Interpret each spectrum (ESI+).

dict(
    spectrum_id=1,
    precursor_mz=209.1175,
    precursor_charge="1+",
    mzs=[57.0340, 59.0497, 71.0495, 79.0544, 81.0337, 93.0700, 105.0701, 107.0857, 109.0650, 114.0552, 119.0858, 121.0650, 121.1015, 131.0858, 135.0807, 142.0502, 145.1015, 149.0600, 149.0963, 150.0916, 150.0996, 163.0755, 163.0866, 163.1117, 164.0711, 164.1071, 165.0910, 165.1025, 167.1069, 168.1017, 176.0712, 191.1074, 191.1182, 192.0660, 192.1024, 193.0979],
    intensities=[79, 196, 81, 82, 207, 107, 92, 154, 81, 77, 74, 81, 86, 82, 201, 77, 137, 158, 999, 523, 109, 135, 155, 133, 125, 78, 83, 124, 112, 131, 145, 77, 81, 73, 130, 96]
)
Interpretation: C12H17O3+; most likely C12H16O3 as [M+H]+. No structure assigned. Retention 2.2 min.
Annotated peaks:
191.1074: C12H15O2+ loss of H2O
167.1069: C10H15O2+ loss of C2H2O
165.0910: C10H13O2+ loss of C2H4O
163.1117: C11H15O+ loss of CH2O2
163.0755: C10H11O2+ loss of C2H6O
149.0963: C10H13O+ loss of C2H4O2
149.0600: C9H9O2+ loss of C3H8O
145.1015: C11H13+ loss of CH2O2 + H2O
135.0807: C9H11O+ loss of C3H6O2
131.0858: C10H11+ loss of C2H6O3
121.1015: C9H13+ loss of C3H4O3
121.0650: C8H9O+ loss of C4H8O2
119.0858: C9H11+ loss of C3H6O3
109.0650: C7H9O+ loss of C5H8O2
107.0857: C8H11+ loss of C4H6O3
105.0701: C8H9+ loss of C4H8O3
93.0700: C7H9+ loss of C5H8O3
81.0337: C5H5O+ loss of C7H12O2
79.0544: C6H7+ loss of C6H10O3
71.0495: C4H7O+ loss of C8H10O2
59.0497: C3H7O+ loss of C9H10O2
57.0340: C3H5O+ loss of C9H12O2

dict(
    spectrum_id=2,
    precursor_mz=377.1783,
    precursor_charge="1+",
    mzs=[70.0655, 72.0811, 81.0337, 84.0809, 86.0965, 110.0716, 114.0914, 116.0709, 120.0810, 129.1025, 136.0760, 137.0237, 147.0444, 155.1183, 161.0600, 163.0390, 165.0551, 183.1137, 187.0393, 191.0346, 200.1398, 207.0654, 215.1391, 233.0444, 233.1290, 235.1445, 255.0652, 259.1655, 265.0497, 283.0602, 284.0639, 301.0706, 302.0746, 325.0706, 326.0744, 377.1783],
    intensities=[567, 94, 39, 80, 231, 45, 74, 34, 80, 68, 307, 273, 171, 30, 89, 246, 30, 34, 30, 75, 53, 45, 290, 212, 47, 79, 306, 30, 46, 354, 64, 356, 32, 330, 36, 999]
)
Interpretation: Fragments with one fitting formula: 155.1183 C8H15N2O+, 136.0760 C8H10NO+, 129.1025 C6H13N2O+, 120.0810 C8H10N+, 116.0709 C5H10NO2+, 114.0914 C6H12NO+, 110.0716 C5H8N3+, 86.0965 C5H12N+, 84.0809 C5H10N+, 81.0337 C5H5O+, 72.0811 C4H10N+, 70.0655 C4H8N+. Retention 2.2 min.

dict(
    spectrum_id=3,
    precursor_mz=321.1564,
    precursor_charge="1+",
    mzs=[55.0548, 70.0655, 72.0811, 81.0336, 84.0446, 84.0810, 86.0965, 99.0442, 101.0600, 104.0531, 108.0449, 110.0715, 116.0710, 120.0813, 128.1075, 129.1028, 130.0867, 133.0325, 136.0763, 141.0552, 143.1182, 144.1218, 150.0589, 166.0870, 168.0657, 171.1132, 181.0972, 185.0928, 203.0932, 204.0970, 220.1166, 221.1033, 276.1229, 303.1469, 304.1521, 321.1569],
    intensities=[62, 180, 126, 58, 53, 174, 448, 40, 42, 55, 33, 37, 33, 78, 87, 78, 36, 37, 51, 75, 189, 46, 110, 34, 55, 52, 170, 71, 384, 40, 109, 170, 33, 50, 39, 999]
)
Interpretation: Losses from the precursor: H2O to 303.1469. Ranked ion formulas (unconfirmed): C15H21N4O4+ (92% of fragment height). The first would be C15H20N4O4 as [M+H]+. If C15H21N4O4+: main product ions: 221.1033 C10H13N4O2+, 203.0932 C10H11N4O+, 185.0928 C8H13N2O3+, 181.0972 C9H13N2O2+, 171.1132 C8H15N2O2+, 168.0657 C8H10NO3+, 166.0870 C9H12NO2+, 143.1182 C7H15N2O+, 141.0552 C7H9O3+, 136.0763 C8H10NO+, 130.0867 C6H12NO2+, 129.1028 C6H13N2O+, 128.1075 C7H14NO+, 120.0813 C8H10N+, 116.0710 C5H10NO2+, 110.0715 C5H8N3+, 108.0449 C6H6NO+, 101.0600 C5H9O2+, 99.0442 C5H7O2+, 86.0965 C5H12N+, 84.0810 C5H10N+, 84.0446 C4H6NO+, 81.0336 C5H5O+, 72.0811 C4H10N+, 70.0655 C4H8N+, 55.0548 C4H7+. Retention 2.2 min.

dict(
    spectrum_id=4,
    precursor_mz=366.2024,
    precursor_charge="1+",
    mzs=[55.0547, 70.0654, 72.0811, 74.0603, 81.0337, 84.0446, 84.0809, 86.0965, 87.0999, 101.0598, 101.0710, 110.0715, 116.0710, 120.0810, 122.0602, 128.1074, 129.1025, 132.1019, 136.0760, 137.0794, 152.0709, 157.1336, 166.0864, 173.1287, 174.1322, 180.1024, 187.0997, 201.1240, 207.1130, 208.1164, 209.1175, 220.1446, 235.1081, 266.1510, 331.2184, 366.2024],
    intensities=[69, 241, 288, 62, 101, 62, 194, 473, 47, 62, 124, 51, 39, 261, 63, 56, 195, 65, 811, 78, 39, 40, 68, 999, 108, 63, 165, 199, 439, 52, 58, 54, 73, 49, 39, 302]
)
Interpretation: [M+H]+ of C18H27N3O5; a weak lead is Thr-Val-Phe, CC(C)C(NC(=O)C(N)C(C)O)C(=O)NC(Cc1ccccc1)C(=O)O or something close to it. Retention 2.4 min.
Annotated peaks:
366.2024: C18H28N3O5+ precursor
266.1510: C13H20N3O3+ loss of C5H8O2
235.1081: C12H15N2O3+ loss of C6H13NO2
220.1446: C12H18N3O+ loss of C6H10O4
207.1130: C11H15N2O2+ loss of C7H13NO3
201.1240: C9H17N2O3+ loss of C9H11NO2
187.0997: C12H13NO+•
180.1024: C10H14NO2+ loss of C8H14N2O3
173.1287: C8H17N2O2+ loss of C10H11NO3
166.0864: C9H12NO2+
136.0760: C8H10NO+
132.1019: C6H14NO2+
129.1025: C6H13N2O+
128.1074: C7H14NO+
122.0602: C7H8NO+
120.0810: C8H10N+
110.0715: C5H8N3+
101.0710: C4H9N2O+
101.0598: C5H9O2+
86.0965: C5H12N+
84.0809: C5H10N+
84.0446: C4H6NO+
81.0337: C5H5O+
74.0603: C3H8NO+
72.0811: C4H10N+
70.0654: C4H8N+
55.0547: C4H7+
Candidates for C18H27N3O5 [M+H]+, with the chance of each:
Thr-Val-Phe, CC(C)C(NC(=O)C(N)C(C)O)C(=O)NC(Cc1ccccc1)C(=O)O 0.57
Val-Thr-Phe, CC(C)C(N)C(=O)NC(C(=O)NC(Cc1ccccc1)C(=O)O)C(C)O 0.03
not listed 0.40

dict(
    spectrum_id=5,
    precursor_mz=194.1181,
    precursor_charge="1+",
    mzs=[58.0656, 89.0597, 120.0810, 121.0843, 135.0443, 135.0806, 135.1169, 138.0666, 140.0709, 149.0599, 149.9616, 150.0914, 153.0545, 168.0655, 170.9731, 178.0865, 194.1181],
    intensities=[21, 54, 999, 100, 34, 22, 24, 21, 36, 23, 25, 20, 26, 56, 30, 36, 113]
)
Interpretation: [M+H]+ of C11H15NO2, probably Ethyl L-phenylalanate, CCOC(=O)C(N)Cc1ccccc1. Retention 2.4 min.
Annotated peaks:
194.1181: C11H16NO2+ precursor
120.0810: C8H10N+ phenylalanine immonium
Candidates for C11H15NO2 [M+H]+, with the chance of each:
Ethyl L-phenylalanate, CCOC(=O)C(N)Cc1ccccc1 0.78
not listed 0.22

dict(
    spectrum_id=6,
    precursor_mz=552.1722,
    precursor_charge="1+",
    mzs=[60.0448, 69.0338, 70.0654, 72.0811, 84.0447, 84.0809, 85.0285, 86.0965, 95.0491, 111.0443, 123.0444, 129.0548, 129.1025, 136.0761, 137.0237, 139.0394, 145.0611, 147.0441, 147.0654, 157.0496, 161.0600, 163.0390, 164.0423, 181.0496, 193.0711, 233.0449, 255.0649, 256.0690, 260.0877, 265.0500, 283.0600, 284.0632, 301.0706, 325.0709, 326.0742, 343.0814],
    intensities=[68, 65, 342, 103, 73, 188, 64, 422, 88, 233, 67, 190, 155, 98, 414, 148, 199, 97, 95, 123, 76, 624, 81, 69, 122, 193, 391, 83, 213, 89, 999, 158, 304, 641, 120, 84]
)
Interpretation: Tentative composition C25H30NO13+. Retention 2.2 min.
Annotated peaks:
343.0814: C18H15O7+
325.0709: C18H13O6+
301.0706: C16H13O6+
283.0600: C16H11O5+
265.0500: C16H9O4+
255.0649: C15H11O4+
233.0449: C12H9O5+
193.0711: C7H13O6+
181.0496: C9H9O4+
163.0390: C9H7O3+
161.0600: C10H9O2+
157.0496: C7H9O4+
147.0654: C6H11O4+
147.0441: C9H7O2+
139.0394: C7H7O3+
137.0237: C7H5O3+
129.0548: C6H9O3+
123.0444: C7H7O2+
111.0443: C6H7O2+
95.0491: C6H7O+
85.0285: C4H5O2+
69.0338: C4H5O+

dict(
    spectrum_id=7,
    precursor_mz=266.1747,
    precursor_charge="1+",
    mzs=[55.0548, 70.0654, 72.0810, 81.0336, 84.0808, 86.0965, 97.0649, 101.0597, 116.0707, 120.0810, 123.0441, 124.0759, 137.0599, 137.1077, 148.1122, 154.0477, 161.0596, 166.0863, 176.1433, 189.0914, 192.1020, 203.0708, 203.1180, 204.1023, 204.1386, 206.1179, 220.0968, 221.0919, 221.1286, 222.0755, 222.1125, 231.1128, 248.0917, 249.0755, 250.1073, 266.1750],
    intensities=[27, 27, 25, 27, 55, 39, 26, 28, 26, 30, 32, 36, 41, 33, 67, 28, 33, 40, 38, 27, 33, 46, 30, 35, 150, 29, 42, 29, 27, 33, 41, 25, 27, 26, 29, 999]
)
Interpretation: Tentative composition C15H24NO3+. Retention 2.3 min.
Annotated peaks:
266.1750: C15H24NO3+ precursor
222.1125: C12H16NO3+ loss of C3H8
206.1179: C12H16NO2+ loss of C3H8O
204.1386: C13H18NO+ loss of C2H6O2
204.1023: C12H14NO2+ loss of C3H10O
192.1020: C11H14NO2+ loss of C4H10O
189.0914: C12H13O2+ loss of C3H11NO
176.1433: C12H18N+ loss of C3H6O3
166.0863: C9H12NO2+ loss of C6H12O
148.1122: C10H14N+ loss of C5H10O3
137.0599: C8H9O2+ loss of C7H15NO
124.0759: C7H10NO+ loss of C8H14O2
123.0441: C7H7O2+ loss of C8H17NO
120.0810: C8H10N+ loss of C7H14O3
116.0707: C5H10NO2+ loss of C10H14O
101.0597: C5H9O2+ loss of C10H15NO
97.0649: C6H9O+ loss of C9H15NO2
86.0965: C5H12N+ loss of C10H12O3
84.0808: C5H10N+ loss of C10H14O3
81.0336: C5H5O+ loss of C10H19NO2
72.0810: C4H10N+ loss of C11H14O3
70.0654: C4H8N+ loss of C11H16O3
55.0548: C4H7+

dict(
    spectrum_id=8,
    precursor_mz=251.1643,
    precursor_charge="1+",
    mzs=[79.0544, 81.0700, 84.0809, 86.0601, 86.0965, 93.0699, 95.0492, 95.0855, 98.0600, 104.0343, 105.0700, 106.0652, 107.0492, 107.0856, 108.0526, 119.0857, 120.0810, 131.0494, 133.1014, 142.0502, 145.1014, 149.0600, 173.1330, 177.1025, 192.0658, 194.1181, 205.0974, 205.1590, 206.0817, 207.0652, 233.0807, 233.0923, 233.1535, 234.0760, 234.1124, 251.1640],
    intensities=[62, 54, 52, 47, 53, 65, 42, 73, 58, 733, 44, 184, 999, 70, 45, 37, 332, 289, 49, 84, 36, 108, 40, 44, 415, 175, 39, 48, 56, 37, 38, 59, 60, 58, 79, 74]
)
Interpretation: Fragments with one fitting formula: 107.0856 C8H11+, 107.0492 C7H7O+, 95.0855 C7H11+, 93.0699 C7H9+, 86.0965 C5H12N+, 84.0809 C5H10N+, 81.0700 C6H9+, 79.0544 C6H7+. Retention 2.4 min.

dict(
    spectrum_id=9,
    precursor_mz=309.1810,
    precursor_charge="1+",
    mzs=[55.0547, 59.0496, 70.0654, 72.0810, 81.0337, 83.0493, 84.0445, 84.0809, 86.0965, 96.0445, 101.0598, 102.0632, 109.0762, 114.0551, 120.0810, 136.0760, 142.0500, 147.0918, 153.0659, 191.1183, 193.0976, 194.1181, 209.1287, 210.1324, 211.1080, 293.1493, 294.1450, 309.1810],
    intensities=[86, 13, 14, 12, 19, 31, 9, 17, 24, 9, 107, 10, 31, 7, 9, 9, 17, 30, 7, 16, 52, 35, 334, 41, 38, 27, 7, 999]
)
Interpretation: C16H25N2O4+; most likely C16H24N2O4 as [M+H]+. No structure assigned. This scan alone may not settle the call. Retention 2.3 min.
Annotated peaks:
309.1810: C16H25N2O4+ precursor
293.1493: C15H21N2O4+ loss of CH4
211.1080: C10H15N2O3+ loss of C6H10O
209.1287: C11H17N2O2+ loss of C5H8O2
194.1181: C11H16NO2+ loss of C5H9NO2
193.0976: C10H13N2O2+ loss of C6H12O2
191.1183: C11H15N2O+ loss of C5H10O3
147.0918: C9H11N2+ loss of C7H14O4
142.0500: C6H8NO3+ loss of C10H17NO
109.0762: C6H9N2+
101.0598: C5H9O2+
86.0965: C5H12N+
84.0809: C5H10N+
83.0493: C5H7O+
81.0337: C5H5O+
70.0654: C4H8N+
55.0547: C4H7+
Candidates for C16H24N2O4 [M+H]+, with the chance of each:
CC(=O)NC(C(=O)NC(CO)Cc1ccc(O)cc1)C(C)C (in silico) 0.15
not listed 0.85

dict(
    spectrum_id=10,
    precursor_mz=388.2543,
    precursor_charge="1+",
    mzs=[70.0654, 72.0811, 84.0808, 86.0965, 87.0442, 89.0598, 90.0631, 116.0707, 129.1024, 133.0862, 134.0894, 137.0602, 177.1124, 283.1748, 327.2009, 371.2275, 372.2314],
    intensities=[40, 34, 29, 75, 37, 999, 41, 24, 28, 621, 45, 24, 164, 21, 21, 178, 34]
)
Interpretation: [M+NH4]+ of C16H34O9, probably Octaethylene glycol, OCCOCCOCCOCCOCCOCCOCCOCCO. Class: Organooxygen compounds. Retention 2.4 min.
Annotated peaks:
371.2275: C16H35O9+ loss of NH3
177.1124: C8H17O4+ (*CCOCCOCCOCCO)
133.0862: C6H13O3+ (*CCOCCOCCO)
89.0598: C4H9O2+ (*CCOCCO)
Candidates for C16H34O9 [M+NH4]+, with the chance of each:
Octaethylene glycol, OCCOCCOCCOCCOCCOCCOCCOCCO 0.89
not listed 0.11

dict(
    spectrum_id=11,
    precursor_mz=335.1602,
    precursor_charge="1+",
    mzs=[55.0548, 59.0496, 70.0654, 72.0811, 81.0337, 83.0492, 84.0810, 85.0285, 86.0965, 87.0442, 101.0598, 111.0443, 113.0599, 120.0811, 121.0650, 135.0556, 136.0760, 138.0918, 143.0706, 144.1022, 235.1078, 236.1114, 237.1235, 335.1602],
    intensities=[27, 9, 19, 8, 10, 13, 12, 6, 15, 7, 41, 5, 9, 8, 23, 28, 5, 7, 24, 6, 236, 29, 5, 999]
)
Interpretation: Tentative composition C17H23N2O5+. This scan alone may not settle the call. Retention 2.3 min.
Annotated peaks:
335.1602: C17H23N2O5+ precursor
235.1078: C12H15N2O3+ loss of C5H8O2
143.0706: C7H11O3+ loss of C10H12N2O2
135.0556: C7H7N2O+
121.0650: C8H9O+
101.0598: C5H9O2+
86.0965: C5H12N+
84.0810: C5H10N+
83.0492: C5H7O+
81.0337: C5H5O+
70.0654: C4H8N+
55.0548: C4H7+

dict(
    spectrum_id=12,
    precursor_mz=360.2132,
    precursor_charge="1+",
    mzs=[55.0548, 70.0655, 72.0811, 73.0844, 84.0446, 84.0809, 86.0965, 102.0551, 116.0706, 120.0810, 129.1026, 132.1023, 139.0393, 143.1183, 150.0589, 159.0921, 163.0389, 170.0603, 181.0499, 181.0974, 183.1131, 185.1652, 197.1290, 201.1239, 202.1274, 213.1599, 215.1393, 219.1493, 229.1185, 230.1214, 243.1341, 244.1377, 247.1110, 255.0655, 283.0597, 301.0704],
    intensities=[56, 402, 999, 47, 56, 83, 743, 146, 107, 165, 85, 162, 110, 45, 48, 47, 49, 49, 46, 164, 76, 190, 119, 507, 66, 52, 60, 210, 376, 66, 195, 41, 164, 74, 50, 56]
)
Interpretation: C16H30N3O6+; most likely C16H29N3O6 as [M+H]+. No structure assigned. Retention 2.3 min.
Annotated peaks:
243.1341: C11H19N2O4+ loss of C5H11NO2
229.1185: C10H17N2O4+ loss of C6H13NO2
219.1493: C13H19N2O+ loss of C3H11NO5
215.1393: C10H19N2O3+ loss of C6H11NO3
213.1599: C11H21N2O2+ loss of C5H9NO4
201.1239: C9H17N2O3+ loss of C7H13NO3
197.1290: C10H17N2O2+ loss of C6H13NO4
185.1652: C10H21N2O+ loss of C6H9NO5
183.1131: C9H15N2O2+ loss of C7H15NO4
181.0974: C9H13N2O2+ loss of C7H17NO4
181.0499: C9H9O4+ loss of C7H21N3O2
170.0603: C11H8NO+ loss of C5H22N2O5
163.0389: C9H7O3+ loss of C7H23N3O3
159.0921: C10H11N2+
143.1183: C7H15N2O+
139.0393: C7H7O3+
132.1023: C6H14NO2+
129.1026: C6H13N2O+
120.0810: C8H10N+
116.0706: C5H10NO2+
102.0551: C4H8NO2+
86.0965: C5H12N+
84.0809: C5H10N+
84.0446: C4H6NO+
72.0811: C4H10N+
70.0655: C4H8N+
55.0548: C4H7+
Candidates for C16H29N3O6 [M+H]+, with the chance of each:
Val-Glu-Ile, CCC(C)C(NC(=O)C(CCC(=O)O)NC(=O)C(N)C(C)C)C(=O)O 0.07
Glu-Val-Ile, CCC(C)C(NC(=O)C(NC(=O)C(N)CCC(=O)O)C(C)C)C(=O)O 0.03
not listed 0.90

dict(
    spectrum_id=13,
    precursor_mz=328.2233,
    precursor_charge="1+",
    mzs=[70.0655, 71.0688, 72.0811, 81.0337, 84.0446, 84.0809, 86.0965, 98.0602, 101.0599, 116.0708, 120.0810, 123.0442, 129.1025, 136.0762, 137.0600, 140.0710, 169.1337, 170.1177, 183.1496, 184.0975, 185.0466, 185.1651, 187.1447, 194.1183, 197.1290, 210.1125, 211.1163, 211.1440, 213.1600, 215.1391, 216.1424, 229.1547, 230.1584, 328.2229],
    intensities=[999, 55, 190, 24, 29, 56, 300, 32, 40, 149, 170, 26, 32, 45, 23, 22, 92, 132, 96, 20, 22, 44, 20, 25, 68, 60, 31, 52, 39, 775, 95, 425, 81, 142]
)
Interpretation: [M+H]+ of C16H29N3O4; a weak lead is CCC(C)C(NC(=O)C1CCCN1C(=O)C(N)C(C)C)C(=O)O or something close to it. Retention 2.2 min.
Annotated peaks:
328.2229: C16H30N3O4+ precursor
229.1547: C11H21N2O3+ loss of C5H9NO
215.1391: C10H19N2O3+ loss of C6H11NO
211.1440: C11H19N2O2+ loss of C5H11NO2
210.1125: C11H16NO3+ loss of C5H14N2O
197.1290: C10H17N2O2+ loss of C6H13NO2
185.1651: C10H21N2O+ loss of C6H9NO3
183.1496: C10H19N2O+ loss of C6H11NO3
170.1177: C9H16NO2+ loss of C7H14N2O2
169.1337: C9H17N2O+ loss of C7H13NO3
136.0762: C8H10NO+ loss of C8H20N2O3
120.0810: C8H10N+
116.0708: C5H10NO2+
86.0965: C5H12N+
84.0809: C5H10N+
72.0811: C4H10N+
70.0655: C4H8N+
Candidates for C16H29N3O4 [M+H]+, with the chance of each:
Ile-Pro-Val, CCC(C)C(N)C(=O)N1CCCC1C(=O)NC(C(=O)O)C(C)C 0.28
Leu-Pro-Val, CC(C)CC(N)C(=O)N1CCCC1C(=O)NC(C(=O)O)C(C)C 0.10
CCC(C)C(NC(=O)C1CCCN1C(=O)C(N)C(C)C)C(=O)O 0.03
not listed 0.59

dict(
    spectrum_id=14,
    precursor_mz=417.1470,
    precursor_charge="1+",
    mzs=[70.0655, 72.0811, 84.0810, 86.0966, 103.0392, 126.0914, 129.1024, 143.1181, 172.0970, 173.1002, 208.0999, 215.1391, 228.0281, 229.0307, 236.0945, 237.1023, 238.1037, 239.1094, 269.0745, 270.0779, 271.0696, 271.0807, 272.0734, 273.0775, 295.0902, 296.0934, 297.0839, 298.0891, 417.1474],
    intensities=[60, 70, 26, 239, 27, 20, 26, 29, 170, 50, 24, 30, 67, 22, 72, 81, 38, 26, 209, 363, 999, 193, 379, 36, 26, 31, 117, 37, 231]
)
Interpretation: Fragments with one fitting formula: 172.0970 C8H14NO3+, 86.0966 C5H12N+, 72.0811 C4H10N+, 70.0655 C4H8N+. Retention 2.3 min.

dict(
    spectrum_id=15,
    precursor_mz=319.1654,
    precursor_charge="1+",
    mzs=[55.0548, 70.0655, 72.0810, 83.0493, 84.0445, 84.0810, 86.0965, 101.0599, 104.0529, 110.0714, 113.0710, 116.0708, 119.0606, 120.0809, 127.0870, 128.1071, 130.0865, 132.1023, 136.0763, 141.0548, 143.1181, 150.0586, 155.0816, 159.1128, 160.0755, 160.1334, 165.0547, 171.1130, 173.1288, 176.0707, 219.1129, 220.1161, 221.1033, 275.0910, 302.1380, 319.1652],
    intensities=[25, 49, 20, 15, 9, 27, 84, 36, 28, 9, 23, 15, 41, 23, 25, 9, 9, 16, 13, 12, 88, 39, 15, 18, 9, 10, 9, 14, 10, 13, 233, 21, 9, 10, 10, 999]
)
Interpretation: Tentative composition C17H23N2O4+. Retention 2.2 min.
Annotated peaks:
319.1652: C17H23N2O4+ precursor
219.1129: C12H15N2O2+ loss of C5H8O2
176.0707: C10H10NO2+ loss of C7H13NO2
173.1288: C8H17N2O2+ loss of C9H6O2
171.1130: C8H15N2O2+ loss of C9H8O2
160.1334: C8H18NO2+ loss of C9H5NO2
159.1128: C7H15N2O2+ loss of C10H8O2
155.0816: C7H11N2O2+ loss of C10H12O2
143.1181: C7H15N2O+ loss of C10H8O3
141.0548: C7H9O3+ loss of C10H14N2O
136.0763: C8H10NO+ loss of C9H13NO3
132.1023: C6H14NO2+ loss of C11H9NO2
127.0870: C6H11N2O+ loss of C11H12O3
120.0809: C8H10N+ loss of C9H13NO4
119.0606: C7H7N2+
116.0708: C5H10NO2+
113.0710: C5H9N2O+
101.0599: C5H9O2+
86.0965: C5H12N+
84.0810: C5H10N+
83.0493: C5H7O+
72.0810: C4H10N+
70.0655: C4H8N+
55.0548: C4H7+
Candidates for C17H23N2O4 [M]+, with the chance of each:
O=C(O)CCCCn1c[n+](CCCCC(=O)O)c2ccccc21 (in silico) 0.15
not listed 0.85

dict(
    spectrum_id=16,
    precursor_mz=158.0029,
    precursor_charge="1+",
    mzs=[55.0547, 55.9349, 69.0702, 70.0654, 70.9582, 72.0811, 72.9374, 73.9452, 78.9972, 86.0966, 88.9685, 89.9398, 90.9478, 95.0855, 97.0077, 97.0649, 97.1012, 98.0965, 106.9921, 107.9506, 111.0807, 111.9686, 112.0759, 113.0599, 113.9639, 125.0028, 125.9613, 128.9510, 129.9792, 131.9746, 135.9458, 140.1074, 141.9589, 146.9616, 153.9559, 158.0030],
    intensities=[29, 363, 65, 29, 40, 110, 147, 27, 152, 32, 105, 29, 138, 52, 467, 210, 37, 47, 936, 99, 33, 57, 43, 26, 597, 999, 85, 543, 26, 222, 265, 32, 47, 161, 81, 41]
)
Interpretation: Likely iron adduct ion: FeC5H10O2+. This scan alone may not settle the call. Retention 2.2 min.
